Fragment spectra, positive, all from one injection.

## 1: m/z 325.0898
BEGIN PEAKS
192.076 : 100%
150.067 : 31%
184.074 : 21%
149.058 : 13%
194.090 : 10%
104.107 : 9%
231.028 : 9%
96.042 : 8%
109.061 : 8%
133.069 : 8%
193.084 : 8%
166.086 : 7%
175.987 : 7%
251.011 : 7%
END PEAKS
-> Neutral losses: C6H8O6 to 149.058. Fragments with one fitting formula: 104.107 C5H14NO+. No formula scored well. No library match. Observed at 37 s.

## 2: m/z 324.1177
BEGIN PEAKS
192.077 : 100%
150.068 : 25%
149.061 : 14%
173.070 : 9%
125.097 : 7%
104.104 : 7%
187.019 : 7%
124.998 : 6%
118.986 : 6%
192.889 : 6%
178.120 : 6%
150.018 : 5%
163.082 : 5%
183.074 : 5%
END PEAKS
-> Likely formula C14H17N3O6 ([M+H]+, ion C14H18N3O6+). A better scan would help confirm this. Observed at 42 s.
Peak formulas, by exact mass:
  124.998 C4HN2O3+
  125.097 C8H13O+
  150.018 C7H4NO3+
  150.068 C9H10O2+•
  192.077 C9H10N3O2+

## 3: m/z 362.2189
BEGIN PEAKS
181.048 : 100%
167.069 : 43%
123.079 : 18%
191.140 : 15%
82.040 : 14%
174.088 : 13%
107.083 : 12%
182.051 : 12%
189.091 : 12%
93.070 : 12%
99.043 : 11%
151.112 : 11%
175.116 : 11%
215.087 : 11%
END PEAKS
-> Fragments with one fitting formula: 151.112 C10H15O+, 93.070 C7H9+. No formula scored well. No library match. Observed at 191 s.

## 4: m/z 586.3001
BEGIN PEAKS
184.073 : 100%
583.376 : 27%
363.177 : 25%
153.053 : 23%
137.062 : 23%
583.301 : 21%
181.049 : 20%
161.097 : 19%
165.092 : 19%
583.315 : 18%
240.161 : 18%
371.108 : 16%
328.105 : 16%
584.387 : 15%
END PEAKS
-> No formula scored well. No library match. Observed at 220 s.

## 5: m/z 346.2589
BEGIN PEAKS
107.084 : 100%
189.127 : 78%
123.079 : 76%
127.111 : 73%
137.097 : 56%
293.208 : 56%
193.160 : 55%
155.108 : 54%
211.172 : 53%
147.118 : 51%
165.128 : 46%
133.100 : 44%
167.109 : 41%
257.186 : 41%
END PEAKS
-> Tentative composition C18H36NO5+. A better scan would help confirm this. Observed at 224 s.

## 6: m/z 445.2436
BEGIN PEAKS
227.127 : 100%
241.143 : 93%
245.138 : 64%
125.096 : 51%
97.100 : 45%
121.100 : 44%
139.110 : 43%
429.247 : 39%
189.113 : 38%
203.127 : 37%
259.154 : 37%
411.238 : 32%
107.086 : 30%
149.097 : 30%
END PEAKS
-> Fragments with one fitting formula: 149.097 C10H13O+, 121.100 C9H13+, 107.086 C8H11+, 97.100 C7H13+. No formula scored well. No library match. Observed at 275 s.

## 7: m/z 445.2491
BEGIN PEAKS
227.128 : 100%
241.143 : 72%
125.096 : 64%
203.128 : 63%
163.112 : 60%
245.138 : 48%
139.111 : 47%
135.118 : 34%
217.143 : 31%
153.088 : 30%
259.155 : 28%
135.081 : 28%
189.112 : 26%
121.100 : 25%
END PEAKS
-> Fragments with one fitting formula: 135.118 C10H15+, 135.081 C9H11O+. No formula scored well. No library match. Observed at 276 s.

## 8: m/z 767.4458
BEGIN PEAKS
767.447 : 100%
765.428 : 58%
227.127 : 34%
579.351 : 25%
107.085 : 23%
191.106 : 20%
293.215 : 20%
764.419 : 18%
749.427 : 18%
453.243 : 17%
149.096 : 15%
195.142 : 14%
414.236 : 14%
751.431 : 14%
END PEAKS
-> No formula scored well. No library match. Observed at 338 s.

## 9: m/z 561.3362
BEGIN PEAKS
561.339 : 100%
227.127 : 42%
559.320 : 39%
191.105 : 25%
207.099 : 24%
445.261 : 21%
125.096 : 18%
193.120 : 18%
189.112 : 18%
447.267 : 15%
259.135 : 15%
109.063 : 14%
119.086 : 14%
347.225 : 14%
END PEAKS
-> Fragments with one fitting formula: 119.086 C9H11+. No formula scored well. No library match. Observed at 339 s.

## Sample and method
Species: Homo sapiens
Mass spectrometer: maXis
This injection: material: face skin swab; time: lab visit; treatment: immunosuppressant therapy after organ transplant; extract: methanol 100%; side: Right; clinical group: transplant recipients, chronic illness; method: reverse phase C18, ESI positive, maXis Impact HD
Project: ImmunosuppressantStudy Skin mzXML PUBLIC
